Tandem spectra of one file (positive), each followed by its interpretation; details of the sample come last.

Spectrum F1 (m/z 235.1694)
[52.9912, 0.02];[57.0703, 0.20] (C4H9+ (piece *C(C)(C)C));[79.0467, 0.02]
[95.0856, 0.02] (C7H11+);[104.9330, 0.02];[109.1012, 0.02] (C8H13+)
[123.0443, 0.02] (C7H7O2+);[155.0979, 0.02];[179.1066, 0.25] (C11H15O2+ (piece *c1cc(C=O)cc(C(C)(C)C)c1O))
[188.9242, 0.03];[193.9305, 0.08];[211.9405, 0.05]
[223.1005, 0.02];[235.1693, 1.00] (precursor)
What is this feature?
[M+H]+ of C15H22O2, probably 3,5-Ditert-butyl-4-hydroxybenzaldehyde, CC(C)(C)c1cc(C=O)cc(C(C)(C)C)c1O. Retention 6.3 min.
Candidates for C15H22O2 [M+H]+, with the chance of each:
- 3,5-Ditert-butyl-4-hydroxybenzaldehyde, CC(C)(C)c1cc(C=O)cc(C(C)(C)C)c1O: 0.84
- 3,5-Di-tert-butylsalicylaldehyde, CC(C)(C)c1cc(C=O)c(O)c(C(C)(C)C)c1: 0.06
- something else: 0.10

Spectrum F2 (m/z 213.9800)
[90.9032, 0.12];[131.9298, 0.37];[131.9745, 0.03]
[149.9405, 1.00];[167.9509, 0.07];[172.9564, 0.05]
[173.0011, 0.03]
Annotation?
Reads as inorganic or metal-containing ion. Retention 6.4 min.

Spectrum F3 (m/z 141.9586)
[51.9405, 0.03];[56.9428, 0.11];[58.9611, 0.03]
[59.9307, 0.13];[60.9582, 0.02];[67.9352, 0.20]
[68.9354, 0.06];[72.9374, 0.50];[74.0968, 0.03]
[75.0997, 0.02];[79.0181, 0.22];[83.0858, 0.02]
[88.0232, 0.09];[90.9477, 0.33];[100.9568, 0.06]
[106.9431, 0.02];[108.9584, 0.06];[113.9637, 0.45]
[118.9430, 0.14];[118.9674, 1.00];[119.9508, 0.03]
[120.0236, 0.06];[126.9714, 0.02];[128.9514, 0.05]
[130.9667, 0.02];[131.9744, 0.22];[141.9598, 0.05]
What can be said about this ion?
Reads as inorganic or metal-containing ion. Retention 6.5 min.

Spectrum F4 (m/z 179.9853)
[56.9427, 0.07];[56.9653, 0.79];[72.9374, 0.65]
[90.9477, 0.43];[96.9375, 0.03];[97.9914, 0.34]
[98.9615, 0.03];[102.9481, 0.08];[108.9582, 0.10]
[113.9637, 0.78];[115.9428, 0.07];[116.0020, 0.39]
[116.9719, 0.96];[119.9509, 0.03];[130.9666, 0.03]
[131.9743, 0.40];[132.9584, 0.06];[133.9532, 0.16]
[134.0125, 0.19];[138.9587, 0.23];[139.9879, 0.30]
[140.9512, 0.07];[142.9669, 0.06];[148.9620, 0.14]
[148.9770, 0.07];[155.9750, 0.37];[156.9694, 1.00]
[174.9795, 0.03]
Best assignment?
Reads as iron adduct ion (FeC5H6N3O+). Retention 6.5 min.

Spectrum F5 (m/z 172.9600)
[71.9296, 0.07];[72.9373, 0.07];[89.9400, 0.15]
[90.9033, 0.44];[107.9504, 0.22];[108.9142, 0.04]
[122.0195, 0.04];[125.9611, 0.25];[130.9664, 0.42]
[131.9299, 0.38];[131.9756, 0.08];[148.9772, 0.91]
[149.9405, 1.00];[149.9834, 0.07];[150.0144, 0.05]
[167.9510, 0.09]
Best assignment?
Reads as inorganic or metal-containing ion. Retention 6.5 min.

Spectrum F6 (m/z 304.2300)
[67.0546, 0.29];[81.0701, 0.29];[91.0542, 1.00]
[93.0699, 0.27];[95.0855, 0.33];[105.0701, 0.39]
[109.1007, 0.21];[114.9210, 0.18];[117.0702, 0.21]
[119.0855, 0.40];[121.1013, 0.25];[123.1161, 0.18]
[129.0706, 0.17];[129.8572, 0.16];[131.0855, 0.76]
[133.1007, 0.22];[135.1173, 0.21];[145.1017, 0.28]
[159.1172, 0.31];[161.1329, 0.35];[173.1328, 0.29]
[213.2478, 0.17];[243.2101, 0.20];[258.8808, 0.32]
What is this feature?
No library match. Formula candidates: C16H34NO2S+ (score 0.26, explains 83%). Fragments with one fitting formula: 95.0855 C7H11+, 93.0699 C7H9+, 91.0542 C7H7+, 81.0701 C6H9+, 67.0546 C5H7+. Possible markers: 91.0542 (benzyl or tropylium). Retention 6.5 min.

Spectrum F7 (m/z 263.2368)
[57.0703, 0.12] (C4H9+);[67.0546, 0.39] (C5H7+);[81.0701, 0.56] (C6H9+)
[93.0698, 0.25] (C7H9+);[95.0856, 0.68] (C7H11+);[105.0699, 0.10] (C8H9+)
[107.0858, 0.16] (C8H11+);[109.1015, 0.60] (C8H13+);[119.0856, 0.13] (C9H11+)
[121.1010, 0.16] (C9H13+);[123.1168, 0.29] (C9H15+);[133.1012, 0.15] (C10H13+)
[135.1168, 0.10] (C10H15+);[137.1328, 0.07] (C10H17+);[147.1171, 0.11] (C11H15+)
[149.1319, 0.10] (C11H17+);[151.1484, 0.13] (C11H19+);[161.1327, 0.12] (C12H17+)
[163.1479, 0.08] (C12H19+);[175.1471, 0.09] (C13H19+ (C5H12O lost));[245.2270, 0.63] (C18H29+ (H2O lost))
[263.2370, 1.00] (precursor)
What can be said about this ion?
Composition C18H31O+; not identified further. Class: Fatty Acyls. Retention 6.5 min.

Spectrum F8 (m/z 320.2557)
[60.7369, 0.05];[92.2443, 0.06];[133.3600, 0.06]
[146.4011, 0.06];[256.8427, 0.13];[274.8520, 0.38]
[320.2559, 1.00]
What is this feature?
Composition C18H35NNaO2+; not identified further. Another ion of the same compound would help confirm this. Retention 6.5 min.

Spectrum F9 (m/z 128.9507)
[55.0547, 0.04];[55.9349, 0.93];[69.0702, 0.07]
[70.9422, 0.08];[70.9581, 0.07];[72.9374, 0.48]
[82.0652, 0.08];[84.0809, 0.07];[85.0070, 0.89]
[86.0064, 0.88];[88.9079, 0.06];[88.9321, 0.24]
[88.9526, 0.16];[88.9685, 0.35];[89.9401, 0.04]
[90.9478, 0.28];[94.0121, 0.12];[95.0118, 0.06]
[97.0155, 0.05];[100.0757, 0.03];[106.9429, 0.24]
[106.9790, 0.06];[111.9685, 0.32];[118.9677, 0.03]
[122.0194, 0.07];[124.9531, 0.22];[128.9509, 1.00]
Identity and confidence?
Reads as inorganic or metal-containing ion. Retention 6.6 min.

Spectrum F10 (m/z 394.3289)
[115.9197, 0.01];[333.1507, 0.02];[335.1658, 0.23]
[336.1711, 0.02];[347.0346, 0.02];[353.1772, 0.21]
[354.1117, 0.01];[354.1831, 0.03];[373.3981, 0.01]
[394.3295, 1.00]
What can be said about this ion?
Composition C22H45NNaO3+; not identified further. Another ion of the same compound would help confirm this. Retention 6.6 min.

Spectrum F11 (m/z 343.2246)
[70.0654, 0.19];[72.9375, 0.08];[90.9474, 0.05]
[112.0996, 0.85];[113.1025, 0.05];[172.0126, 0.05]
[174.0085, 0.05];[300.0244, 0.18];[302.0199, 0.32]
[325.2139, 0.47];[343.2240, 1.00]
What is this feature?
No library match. No confident formula. Losses from the precursor: H2O to 325.2139. Fragments with one fitting formula: 70.0654 C4H8N+. Possible markers: 70.0654 (proline immonium). Retention 6.6 min.

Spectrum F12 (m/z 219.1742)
[57.0704, 0.19] (C4H9+);[76.9363, 0.02];[79.0545, 0.02] (C6H7+)
[93.0699, 0.02] (C7H9+);[95.0853, 0.02] (C7H11+);[105.0699, 0.02] (C8H9+)
[107.0865, 0.02] (C8H11+);[111.9677, 0.02];[117.0700, 0.02] (C9H9+)
[119.0855, 0.02] (C9H11+);[131.0858, 0.02] (C10H11+ (C5H12O lost));[135.1164, 0.02] (C10H15+ (C5H8O lost))
[136.9637, 0.03];[154.9745, 0.14];[157.1012, 0.03] (C12H13+ (C3H10O lost))
[159.1172, 0.02] (C12H15+ (C3H8O lost));[163.1121, 0.07] (C11H15O+ (C4H8 lost));[203.1422, 0.06] (C14H19O+ (CH4 lost))
[209.1314, 0.02];[219.1745, 1.00] (precursor)
Identity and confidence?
C15H23O+; most likely C15H22O as [M+H]+. No structure assigned. Retention 6.6 min.
Candidates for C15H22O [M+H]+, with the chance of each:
- 3,5-Di-tert-butylbenzaldehyde, CC(C)(C)c1cc(C=O)cc(C(C)(C)C)c1: 0.22
- C=C1C=C(C(C)(C)C)C(=O)C(C(C)(C)C)=C1: 0.10
- something else: 0.68

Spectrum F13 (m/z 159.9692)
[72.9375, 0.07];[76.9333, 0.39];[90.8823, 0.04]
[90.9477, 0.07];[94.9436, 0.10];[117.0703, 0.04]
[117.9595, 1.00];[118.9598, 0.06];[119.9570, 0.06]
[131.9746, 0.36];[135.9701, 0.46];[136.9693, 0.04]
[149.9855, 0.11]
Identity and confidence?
Reads as inorganic or metal-containing ion. Retention 6.6 min.

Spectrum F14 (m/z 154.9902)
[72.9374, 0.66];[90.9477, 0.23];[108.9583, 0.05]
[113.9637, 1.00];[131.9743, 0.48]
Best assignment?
Reads as inorganic or metal-containing ion. Retention 6.6 min.

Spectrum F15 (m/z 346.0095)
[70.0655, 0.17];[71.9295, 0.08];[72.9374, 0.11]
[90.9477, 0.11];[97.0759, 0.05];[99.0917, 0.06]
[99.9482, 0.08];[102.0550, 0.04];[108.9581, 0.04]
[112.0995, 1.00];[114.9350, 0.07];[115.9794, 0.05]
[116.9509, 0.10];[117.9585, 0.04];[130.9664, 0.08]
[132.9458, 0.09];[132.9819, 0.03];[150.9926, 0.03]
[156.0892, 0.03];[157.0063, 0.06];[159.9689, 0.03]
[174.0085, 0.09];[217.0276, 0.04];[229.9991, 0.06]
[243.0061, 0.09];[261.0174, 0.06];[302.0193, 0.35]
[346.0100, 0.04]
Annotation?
Reads as iron adduct ion (FeC10H14N2O8+). Retention 6.7 min.

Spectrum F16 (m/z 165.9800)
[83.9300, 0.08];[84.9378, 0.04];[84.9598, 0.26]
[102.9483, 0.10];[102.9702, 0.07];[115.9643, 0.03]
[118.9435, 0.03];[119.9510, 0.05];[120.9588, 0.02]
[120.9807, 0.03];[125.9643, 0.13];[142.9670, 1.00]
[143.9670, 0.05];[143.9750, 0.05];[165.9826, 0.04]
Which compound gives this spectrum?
Reads as inorganic or metal-containing ion. Retention 6.7 min.

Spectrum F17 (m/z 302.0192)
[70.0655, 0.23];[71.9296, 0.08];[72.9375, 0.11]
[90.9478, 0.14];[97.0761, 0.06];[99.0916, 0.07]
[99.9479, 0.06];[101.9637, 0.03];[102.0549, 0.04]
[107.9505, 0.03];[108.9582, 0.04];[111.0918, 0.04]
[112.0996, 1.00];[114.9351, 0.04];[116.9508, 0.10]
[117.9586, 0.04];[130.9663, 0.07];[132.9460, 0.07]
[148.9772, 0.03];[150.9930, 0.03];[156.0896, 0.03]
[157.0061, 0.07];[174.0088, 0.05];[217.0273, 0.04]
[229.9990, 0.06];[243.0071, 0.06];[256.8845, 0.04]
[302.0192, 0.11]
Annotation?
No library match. No confident formula. Fragments with one fitting formula: 99.0916 C5H11N2+, 97.0761 C5H9N2+, 70.0655 C4H8N+. Possible markers: 70.0655 (proline immonium). Retention 6.7 min.

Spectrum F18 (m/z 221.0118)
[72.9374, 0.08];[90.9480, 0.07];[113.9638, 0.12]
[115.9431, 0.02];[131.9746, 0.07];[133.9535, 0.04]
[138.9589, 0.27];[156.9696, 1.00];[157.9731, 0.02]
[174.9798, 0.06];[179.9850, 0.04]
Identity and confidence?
Reads as inorganic or metal-containing ion. Retention 6.7 min.

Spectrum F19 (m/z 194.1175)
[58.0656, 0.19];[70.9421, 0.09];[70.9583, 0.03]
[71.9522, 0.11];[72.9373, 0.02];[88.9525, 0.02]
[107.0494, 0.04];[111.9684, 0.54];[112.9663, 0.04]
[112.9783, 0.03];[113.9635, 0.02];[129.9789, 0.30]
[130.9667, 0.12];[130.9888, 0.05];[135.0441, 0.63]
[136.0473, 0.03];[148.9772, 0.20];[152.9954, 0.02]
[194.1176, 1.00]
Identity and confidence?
[M]+ of C11H16NO2; best candidate, uncertain: (4-carboxyphenyl)methyl-trimethylazanium, C[N+](C)(C)Cc1ccc(C(=O)O)cc1. Retention 6.7 min.

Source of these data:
Sample origin: Rattus norvegicus
Acquired on: Q Exactive
Preparation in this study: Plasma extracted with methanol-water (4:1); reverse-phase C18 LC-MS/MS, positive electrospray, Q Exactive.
Light cycle: normal light-dark
Extract: methanol-water (4:1)
Material: blood plasma
Method: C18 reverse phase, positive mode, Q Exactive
Treatment: control diet
Latitude and longitude as deposited: 40.10 N, 102.50 W
Time: day 60
Strain: Sprague-Dawley
Study: ONR Primary - Rat - plasma
Tags: GNPS, ONR, sleep, metabolomics
